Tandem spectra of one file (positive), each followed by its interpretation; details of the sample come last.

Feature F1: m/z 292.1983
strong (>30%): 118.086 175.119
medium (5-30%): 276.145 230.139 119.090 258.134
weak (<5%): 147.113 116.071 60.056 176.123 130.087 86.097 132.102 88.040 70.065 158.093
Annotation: Fragments with one fitting formula: 118.086 C5H12NO2+. Formula: undetermined. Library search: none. tR 0.2 min.

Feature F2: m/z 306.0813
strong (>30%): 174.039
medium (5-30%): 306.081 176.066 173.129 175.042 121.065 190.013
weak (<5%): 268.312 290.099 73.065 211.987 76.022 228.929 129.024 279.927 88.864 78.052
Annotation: Tentatively Guanosine, Nc1nc2c(ncn2C2OC(CO)C(O)C2O)c(=O)[nH]1 or a related isomer (C10H13N5O5, [M+Na]+). This ion alone may not settle the call. tR 0.4 min.
Fragment ions: 306.081: C10H13N5NaO5+ precursor; 176.066: C5H10N3O4+; 174.039: C5H5N5NaO+

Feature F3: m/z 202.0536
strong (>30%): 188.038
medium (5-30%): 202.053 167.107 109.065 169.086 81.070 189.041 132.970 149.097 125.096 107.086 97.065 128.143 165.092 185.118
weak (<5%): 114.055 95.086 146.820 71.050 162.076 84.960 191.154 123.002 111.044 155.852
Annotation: Fragments with one fitting formula: 109.065 C7H9O+, 107.086 C8H11+, 97.065 C6H9O+, 81.070 C6H9+. Formula candidates: C8H12NO3S+ 0.36. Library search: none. tR 2.3 min.

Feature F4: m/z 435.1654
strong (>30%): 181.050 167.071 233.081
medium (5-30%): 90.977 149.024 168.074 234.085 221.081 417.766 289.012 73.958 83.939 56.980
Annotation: Tentatively Ciwujiatone, COc1cc(C(=O)C2COC(c3cc(OC)c(O)c(OC)c3)C2CO)cc(OC)c1O (C22H26O9, [M+H]+). tR 3.0 min.
Possible structures for C22H26O9 [M+H]+ (probability): Ciwujiatone, COc1cc(C(=O)C2COC(c3cc(OC)c(O)c(OC)c3)C2CO)cc(OC)c1O: 60%; something else: 40%
Fragment ions: 233.081: C13H13O4+; 221.081: C12H13O4+; 181.050: C9H9O4+; 167.071: C9H11O3+; 149.024: C8H5O3+

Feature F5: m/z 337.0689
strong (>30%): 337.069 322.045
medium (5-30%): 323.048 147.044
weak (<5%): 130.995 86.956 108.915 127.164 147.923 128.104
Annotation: Tentatively Ermanin, COc1ccc(-c2oc3cc(O)cc(O)c3c(=O)c2OC)cc1 or a related isomer (C17H14O6, [M+Na]+). tR 3.2 min.
Possible structures for C17H14O6 [M+Na]+ (probability): Ermanin, COc1ccc(-c2oc3cc(O)cc(O)c3c(=O)c2OC)cc1: 47%; Jaranol, COc1cc(O)c2c(=O)c(OC)c(-c3ccc(O)cc3)oc2c1: 6%; something else: 47%
Fragment ions: 337.069: C17H14NaO6+ precursor; 322.045: C16H11NaO6+•; 147.044: C9H7O2+; 130.995: C2H4NaO5+

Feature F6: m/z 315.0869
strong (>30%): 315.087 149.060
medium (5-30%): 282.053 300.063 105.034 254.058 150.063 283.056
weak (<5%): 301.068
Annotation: Tentatively Pectolinarigenin, COc1ccc(-c2cc(=O)c3c(O)c(OC)c(O)cc3o2)cc1 or a related isomer (C17H14O6, [M+H]+). Class: Flavonoids. tR 3.2 min.
Fragment ions: 315.087: C17H15O6+ precursor; 300.063: C16H12O6+•; 282.053: C16H10O5+•; 149.060: C9H9O2+; 105.034: C7H5O+

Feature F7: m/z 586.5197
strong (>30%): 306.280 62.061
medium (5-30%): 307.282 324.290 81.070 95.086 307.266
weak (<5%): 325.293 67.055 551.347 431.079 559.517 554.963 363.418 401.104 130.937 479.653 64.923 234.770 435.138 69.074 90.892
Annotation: A weak lead: Cer 36:2;O2, C36H69NO3, [M+Na]+. This ion alone may not settle the call. tR 7.9 min.
Fragment ions: 324.290: C20H38NO2+; 306.280: C20H36NO+; 95.086: C7H11+; 81.070: C6H9+; 67.055: C5H7+; 62.061: C2H8NO+

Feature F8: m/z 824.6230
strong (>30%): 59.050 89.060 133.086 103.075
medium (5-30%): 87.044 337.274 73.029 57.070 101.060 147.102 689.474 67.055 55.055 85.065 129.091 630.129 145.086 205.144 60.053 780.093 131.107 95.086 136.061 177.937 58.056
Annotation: Fragments with one fitting formula: 147.102 C7H15O3+, 145.086 C7H13O3+, 133.086 C6H13O3+, 131.107 C7H15O2+, 129.091 C7H13O2+, 103.075 C5H11O2+, 101.060 C5H9O2+, 95.086 C7H11+, 89.060 C4H9O2+, 87.044 C4H7O2+, 85.065 C5H9O+, 73.029 C3H5O2+, 67.055 C5H7+, 59.050 C3H7O+, 57.070 C4H9+. Possible markers: 133.086 (polyethylene glycol unit), 89.060 (polyethylene glycol unit). Formula: undetermined. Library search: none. tR 8.1 min.

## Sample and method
Sample origin: Mus musculus
MS platform: Q Exactive
Material: feces
Method: C18 positive mode DDA Q Exactive
Title: Maternal Infant Mouse Antibiotics
